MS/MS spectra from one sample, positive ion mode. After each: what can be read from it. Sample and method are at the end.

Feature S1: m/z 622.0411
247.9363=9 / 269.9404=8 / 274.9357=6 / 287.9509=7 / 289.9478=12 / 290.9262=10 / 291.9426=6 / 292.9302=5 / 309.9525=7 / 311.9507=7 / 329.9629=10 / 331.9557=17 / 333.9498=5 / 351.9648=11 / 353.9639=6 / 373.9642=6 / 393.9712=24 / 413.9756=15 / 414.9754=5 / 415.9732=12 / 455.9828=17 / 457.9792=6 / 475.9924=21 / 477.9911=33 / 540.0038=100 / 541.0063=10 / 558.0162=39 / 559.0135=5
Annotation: Reads as inorganic or metal-containing ion. A better scan would help confirm this. Estimated probability 0.77. Retention 1.1 min.

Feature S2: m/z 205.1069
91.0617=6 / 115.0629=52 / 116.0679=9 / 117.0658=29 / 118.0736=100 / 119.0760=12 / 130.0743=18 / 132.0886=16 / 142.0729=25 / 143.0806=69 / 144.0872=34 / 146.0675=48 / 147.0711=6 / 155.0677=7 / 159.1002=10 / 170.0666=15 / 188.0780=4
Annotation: Probably not a sample metabolite as such: calcium adduct ion, CaC6H19N3O2+. A better scan would help confirm this. Estimated probability 0.59. Retention 1.2 min.

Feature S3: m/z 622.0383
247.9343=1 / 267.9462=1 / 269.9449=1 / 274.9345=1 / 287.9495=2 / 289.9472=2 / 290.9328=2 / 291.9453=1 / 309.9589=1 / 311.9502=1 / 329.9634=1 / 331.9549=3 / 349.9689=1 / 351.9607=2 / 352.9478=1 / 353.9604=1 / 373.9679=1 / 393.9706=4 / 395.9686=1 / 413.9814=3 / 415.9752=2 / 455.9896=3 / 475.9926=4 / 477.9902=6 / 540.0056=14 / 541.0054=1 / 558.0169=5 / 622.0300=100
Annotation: Reads as inorganic or metal-containing ion. A better scan would help confirm this. Estimated probability 0.77. Retention 1.7 min.

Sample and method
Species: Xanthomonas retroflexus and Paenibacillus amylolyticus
MS platform: microTOF LC
This injection: treatment: co-culture interaction zone; time: 24 h; medium: 50% tryptic soy agar; extract: pooled methanol, butanol and ethyl acetate
Project: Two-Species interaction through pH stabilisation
